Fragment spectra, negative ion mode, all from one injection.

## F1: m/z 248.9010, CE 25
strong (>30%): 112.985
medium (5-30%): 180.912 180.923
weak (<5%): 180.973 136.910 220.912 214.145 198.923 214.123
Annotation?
Reads as inorganic or metal-containing ion. The spectrum may be mixed. It comes off at 4.4 min.

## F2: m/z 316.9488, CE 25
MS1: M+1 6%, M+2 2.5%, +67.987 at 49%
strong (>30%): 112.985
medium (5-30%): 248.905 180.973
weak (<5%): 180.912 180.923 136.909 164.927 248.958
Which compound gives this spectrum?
Reads as inorganic or metal-containing ion. It comes off at 4.3 min.

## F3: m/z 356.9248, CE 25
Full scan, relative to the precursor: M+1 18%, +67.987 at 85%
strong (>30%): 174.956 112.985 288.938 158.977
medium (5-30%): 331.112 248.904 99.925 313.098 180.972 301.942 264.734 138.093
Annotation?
Reads as inorganic or metal-containing ion. It comes off at 4.4 min.

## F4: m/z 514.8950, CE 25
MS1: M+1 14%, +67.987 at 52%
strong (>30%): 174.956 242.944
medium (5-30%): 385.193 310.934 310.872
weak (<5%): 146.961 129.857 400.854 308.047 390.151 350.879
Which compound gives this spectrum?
Reads as inorganic or metal-containing ion. It comes off at 4.4 min.

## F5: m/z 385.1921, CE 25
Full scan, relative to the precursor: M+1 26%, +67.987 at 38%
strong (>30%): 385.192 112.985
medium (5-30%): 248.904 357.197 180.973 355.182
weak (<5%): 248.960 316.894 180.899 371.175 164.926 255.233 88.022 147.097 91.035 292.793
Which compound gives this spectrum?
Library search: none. Formula: undetermined. Precursor loses CO to 357.197, CH2O to 355.182. It comes off at 4.4 min.

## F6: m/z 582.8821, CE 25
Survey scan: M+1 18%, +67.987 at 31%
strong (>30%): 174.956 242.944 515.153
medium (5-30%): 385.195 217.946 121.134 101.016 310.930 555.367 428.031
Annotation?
Reads as inorganic or metal-containing ion. A better scan would help confirm this. It comes off at 4.4 min.

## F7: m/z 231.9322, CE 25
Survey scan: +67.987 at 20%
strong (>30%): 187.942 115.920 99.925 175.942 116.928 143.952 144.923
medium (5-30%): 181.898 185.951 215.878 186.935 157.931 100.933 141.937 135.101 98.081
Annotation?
Reads as inorganic or metal-containing ion. It comes off at 4.4 min.

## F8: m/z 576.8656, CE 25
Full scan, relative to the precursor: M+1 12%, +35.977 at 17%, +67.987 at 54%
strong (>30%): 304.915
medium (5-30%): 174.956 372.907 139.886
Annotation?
Reads as inorganic or metal-containing ion. It comes off at 4.4 min.

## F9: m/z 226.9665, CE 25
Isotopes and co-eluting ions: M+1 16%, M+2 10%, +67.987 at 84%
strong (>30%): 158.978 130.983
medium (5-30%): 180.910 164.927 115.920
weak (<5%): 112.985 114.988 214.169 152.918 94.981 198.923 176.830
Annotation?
Reads as inorganic or metal-containing ion. It comes off at 4.4 min.

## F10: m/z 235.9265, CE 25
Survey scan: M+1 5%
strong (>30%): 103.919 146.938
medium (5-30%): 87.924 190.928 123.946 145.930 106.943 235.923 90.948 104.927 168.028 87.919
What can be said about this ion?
Reads as inorganic or metal-containing ion. It comes off at 4.3 min.

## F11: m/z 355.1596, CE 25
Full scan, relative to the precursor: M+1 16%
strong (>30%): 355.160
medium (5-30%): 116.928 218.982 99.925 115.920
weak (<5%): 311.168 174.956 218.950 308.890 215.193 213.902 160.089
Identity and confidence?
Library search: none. Formula: undetermined. Precursor loses CO2 to 311.168. It comes off at 4.4 min.

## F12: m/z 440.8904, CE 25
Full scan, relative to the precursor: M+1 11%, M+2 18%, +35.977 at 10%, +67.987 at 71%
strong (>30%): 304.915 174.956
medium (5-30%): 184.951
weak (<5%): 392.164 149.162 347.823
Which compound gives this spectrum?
Reads as inorganic or metal-containing ion. A better scan would help confirm this. It comes off at 4.4 min.

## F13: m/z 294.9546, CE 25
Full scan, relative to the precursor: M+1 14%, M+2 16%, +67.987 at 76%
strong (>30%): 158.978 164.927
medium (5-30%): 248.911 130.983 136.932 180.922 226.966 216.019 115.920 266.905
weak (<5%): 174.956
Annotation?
Reads as inorganic or metal-containing ion. It comes off at 4.4 min.

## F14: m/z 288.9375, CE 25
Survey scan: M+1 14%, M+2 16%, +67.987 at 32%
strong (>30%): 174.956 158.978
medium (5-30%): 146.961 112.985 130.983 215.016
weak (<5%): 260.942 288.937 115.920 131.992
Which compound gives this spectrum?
Reads as inorganic or metal-containing ion. It comes off at 4.3 min.

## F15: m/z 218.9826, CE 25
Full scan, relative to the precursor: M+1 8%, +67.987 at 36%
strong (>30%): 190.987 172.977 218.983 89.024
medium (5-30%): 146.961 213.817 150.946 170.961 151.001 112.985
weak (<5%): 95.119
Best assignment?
Reads as inorganic or metal-containing ion. It comes off at 4.4 min.

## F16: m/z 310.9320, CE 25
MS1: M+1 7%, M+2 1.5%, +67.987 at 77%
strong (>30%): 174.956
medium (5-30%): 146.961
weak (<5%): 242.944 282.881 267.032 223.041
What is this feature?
Reads as inorganic or metal-containing ion. It comes off at 4.4 min.

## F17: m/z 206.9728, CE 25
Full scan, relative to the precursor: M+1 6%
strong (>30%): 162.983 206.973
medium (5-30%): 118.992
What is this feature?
Reads as inorganic or metal-containing ion. A better scan would help confirm this. It comes off at 4.3 min.

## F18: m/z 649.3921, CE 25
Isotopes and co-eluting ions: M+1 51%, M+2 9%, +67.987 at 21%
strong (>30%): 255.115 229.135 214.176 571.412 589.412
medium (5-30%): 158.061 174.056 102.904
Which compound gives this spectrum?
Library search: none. Tentative formulas, best first: C35H57N2O7S- 0.15. It comes off at 4.4 min.

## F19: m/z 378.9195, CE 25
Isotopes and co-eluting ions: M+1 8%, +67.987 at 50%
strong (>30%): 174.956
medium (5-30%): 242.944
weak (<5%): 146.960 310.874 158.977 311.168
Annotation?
Reads as inorganic or metal-containing ion. It comes off at 4.3 min.

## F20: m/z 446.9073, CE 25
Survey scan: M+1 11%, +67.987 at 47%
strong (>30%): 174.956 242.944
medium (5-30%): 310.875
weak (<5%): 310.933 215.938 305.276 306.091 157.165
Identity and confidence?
Reads as inorganic or metal-containing ion. It comes off at 4.4 min.

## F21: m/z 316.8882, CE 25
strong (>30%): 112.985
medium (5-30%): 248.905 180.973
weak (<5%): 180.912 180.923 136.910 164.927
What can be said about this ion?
Reads as inorganic or metal-containing ion. The spectrum may be mixed. It comes off at 4.4 min.

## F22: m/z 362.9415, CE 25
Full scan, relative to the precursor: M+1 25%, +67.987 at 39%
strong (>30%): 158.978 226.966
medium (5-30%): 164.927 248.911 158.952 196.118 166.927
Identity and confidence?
Reads as inorganic or metal-containing ion. It comes off at 4.3 min.

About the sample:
Species: Homo sapiens
Mass spectrometer: ABI Sciex 6600 TripleTOF
Study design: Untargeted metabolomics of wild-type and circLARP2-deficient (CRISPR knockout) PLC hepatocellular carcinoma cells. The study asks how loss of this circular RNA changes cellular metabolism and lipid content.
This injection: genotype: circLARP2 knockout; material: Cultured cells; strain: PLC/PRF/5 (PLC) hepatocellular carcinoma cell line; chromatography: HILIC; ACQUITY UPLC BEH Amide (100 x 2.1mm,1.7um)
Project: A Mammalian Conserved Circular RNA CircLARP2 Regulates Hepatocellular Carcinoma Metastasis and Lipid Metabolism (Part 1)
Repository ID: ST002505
